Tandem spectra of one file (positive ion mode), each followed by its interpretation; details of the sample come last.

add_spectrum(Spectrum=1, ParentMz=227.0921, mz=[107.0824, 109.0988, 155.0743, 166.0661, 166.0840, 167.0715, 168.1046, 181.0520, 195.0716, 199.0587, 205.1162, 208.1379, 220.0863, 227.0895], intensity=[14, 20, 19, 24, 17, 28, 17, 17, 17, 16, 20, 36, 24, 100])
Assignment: The ion is C11H15O5+. A better scan would help confirm this. Some main peaks are unassigned, so the spectrum may be mixed. RT = 132 s

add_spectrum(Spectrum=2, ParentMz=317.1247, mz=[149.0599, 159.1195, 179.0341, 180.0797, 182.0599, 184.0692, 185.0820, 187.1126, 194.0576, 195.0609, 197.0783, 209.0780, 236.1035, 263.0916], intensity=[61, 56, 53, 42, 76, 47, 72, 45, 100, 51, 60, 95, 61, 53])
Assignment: Best ion formula, uncertain: C14H21O8+. A better scan would help confirm this. Some main peaks are unassigned, so the spectrum may be mixed. RT = 129 s

add_spectrum(Spectrum=3, ParentMz=479.1767, mz=[116.0454, 178.0621, 185.0803, 194.0533, 195.0720, 209.0802, 227.0925, 228.0972, 249.0762, 251.0869, 263.0900, 281.1021, 299.1099, 311.1078], intensity=[16, 20, 100, 31, 16, 49, 46, 17, 21, 18, 31, 46, 42, 15], label=["", "", "C9H13O4+", "", "", "C11H13O4+", "C11H15O5+", "", "C13H13O5+", "", "C14H15O5+", "C14H17O6+", "C14H19O7+", ""])
Assignment: Tentatively Kelampayoside A, COc1cc(OC2OC(COC3OCC(O)(CO)C3O)C(O)C(O)C2O)cc(OC)c1OC or a related isomer (C20H30O13, [M+H]+). Confidence 0.58. RT = 128 s.
Ranked candidates for C20H30O13 [M+H]+: Kelampayoside A, COc1cc(OC2OC(COC3OCC(O)(CO)C3O)C(O)C(O)C2O)cc(OC)c1OC, p=13% | COc1cc(OC2OC(COC3OCC(O)C(O)C3O)C(O)C(O)C2O)cc(OC)c1OC, p=8% | not listed, p=79%

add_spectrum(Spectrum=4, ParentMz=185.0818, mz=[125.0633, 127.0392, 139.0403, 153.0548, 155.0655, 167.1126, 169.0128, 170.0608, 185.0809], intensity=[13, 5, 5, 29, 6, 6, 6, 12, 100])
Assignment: The ion is C9H13O4+. A better scan would help confirm this. RT = 128 s

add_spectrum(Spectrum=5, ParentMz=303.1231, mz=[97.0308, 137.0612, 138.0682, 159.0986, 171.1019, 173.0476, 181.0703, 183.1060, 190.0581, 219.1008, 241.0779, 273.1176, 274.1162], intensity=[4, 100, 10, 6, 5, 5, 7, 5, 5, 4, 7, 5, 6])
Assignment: Best ion formula, uncertain: C17H19O5+. Some main peaks are unassigned, so the spectrum may be mixed. RT = 131 s

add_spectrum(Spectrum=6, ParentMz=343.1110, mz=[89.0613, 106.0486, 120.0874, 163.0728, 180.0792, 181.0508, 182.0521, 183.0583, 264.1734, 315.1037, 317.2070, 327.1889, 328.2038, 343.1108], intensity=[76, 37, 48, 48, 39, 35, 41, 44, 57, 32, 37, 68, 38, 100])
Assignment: Low-mass fragments fit 106.0486 C3H8NO3+. RT = 131 s

add_spectrum(Spectrum=7, ParentMz=479.1779, mz=[133.0519, 185.0821, 194.0554, 197.0803, 209.0798, 221.0798, 227.0923, 251.0891, 251.1273, 263.0972, 281.1045, 282.1041, 299.1138, 317.1243], intensity=[15, 80, 35, 29, 93, 19, 100, 18, 32, 21, 47, 15, 58, 22], label=["", "C9H13O4+", "", "C10H13O4+", "C11H13O4+", "C12H13O4+", "C11H15O5+", "C13H15O5+", "C14H19O4+", "", "", "", "C14H19O7+", "C14H21O8+"])
Assignment: Likely Kelampayoside A, COc1cc(OC2OC(COC3OCC(O)(CO)C3O)C(O)C(O)C2O)cc(OC)c1OC or a close isomer (C20H30O13, [M+H]+). Likely class: Organooxygen compounds. Confidence 0.87. RT = 133 s.
Ranked candidates for C20H30O13 [M+H]+: Kelampayoside A, COc1cc(OC2OC(COC3OCC(O)(CO)C3O)C(O)C(O)C2O)cc(OC)c1OC, p=24% | COc1cc(OC2OC(COC3OCC(O)C(O)C3O)C(O)C(O)C2O)cc(OC)c1OC, p=3% | not listed, p=73%

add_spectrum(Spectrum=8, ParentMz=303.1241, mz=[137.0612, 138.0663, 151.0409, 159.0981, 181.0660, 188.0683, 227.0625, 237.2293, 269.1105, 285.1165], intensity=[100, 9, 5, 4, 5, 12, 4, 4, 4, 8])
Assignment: The ion is C17H19O5+. A better scan would help confirm this. Some main peaks are unassigned, so the spectrum may be mixed. RT = 130 s

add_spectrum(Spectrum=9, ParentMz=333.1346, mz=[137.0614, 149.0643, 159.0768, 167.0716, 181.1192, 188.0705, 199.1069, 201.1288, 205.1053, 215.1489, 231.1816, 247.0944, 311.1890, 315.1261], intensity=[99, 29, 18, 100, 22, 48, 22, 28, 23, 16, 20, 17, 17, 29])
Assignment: Best ion formula, uncertain: C18H21O6+. A better scan would help confirm this. Some main peaks are unassigned, so the spectrum may be mixed. RT = 129 s

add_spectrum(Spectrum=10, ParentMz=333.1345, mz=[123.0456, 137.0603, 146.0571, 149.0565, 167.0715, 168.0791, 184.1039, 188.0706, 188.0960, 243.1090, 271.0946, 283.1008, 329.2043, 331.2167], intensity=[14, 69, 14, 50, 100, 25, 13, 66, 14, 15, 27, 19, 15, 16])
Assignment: The ion at 167.0715 would be the monomer if this is a proton-bound dimer. RT = 128 s

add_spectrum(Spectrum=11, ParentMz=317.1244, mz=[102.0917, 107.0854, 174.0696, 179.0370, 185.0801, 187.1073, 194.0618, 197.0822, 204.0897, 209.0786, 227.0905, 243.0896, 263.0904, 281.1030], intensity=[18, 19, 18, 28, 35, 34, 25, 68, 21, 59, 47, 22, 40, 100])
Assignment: Best ion formula, uncertain: C14H21O8+. A better scan would help confirm this. RT = 130 s

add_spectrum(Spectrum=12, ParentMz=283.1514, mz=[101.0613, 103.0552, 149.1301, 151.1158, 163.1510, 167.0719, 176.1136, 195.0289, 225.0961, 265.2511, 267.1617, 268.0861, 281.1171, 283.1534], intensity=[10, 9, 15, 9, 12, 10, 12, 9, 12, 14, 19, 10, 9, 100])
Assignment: The ion is C15H23O5+. A better scan would help confirm this. RT = 130 s

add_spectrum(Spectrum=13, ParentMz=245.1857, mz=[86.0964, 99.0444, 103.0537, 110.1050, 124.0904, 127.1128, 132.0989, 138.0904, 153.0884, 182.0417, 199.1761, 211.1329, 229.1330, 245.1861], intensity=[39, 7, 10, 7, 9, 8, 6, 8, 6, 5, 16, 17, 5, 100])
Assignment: C12H25N2O3+; most likely C12H24N2O3 as [M+H]+. No structure assigned. RT = 130 s

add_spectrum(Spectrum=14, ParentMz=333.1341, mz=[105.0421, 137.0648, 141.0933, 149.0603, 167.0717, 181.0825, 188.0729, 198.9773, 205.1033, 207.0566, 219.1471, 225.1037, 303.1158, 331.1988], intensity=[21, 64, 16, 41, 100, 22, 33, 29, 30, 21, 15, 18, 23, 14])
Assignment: The ion is C18H21O6+. A better scan would help confirm this. Some main peaks are unassigned, so the spectrum may be mixed. RT = 132 s

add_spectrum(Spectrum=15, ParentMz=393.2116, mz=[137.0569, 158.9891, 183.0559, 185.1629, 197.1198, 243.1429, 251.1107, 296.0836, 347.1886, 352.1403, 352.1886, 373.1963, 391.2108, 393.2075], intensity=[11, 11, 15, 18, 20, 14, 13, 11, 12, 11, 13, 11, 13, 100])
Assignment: Best ion formula, uncertain: C16H34NaO9+. This ion alone may not settle the call. RT = 129 s

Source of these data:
Organism or sample type: Homo sapiens
MS platform: maXis
Study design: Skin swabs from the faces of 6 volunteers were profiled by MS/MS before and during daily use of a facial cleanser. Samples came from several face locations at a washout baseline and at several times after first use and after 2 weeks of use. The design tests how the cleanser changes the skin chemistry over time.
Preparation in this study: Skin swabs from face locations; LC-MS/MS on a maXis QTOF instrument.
Material: facial skin swab
Treatment: Colgate facial cleanser
Time: day 1, 0 hours after first use
Project: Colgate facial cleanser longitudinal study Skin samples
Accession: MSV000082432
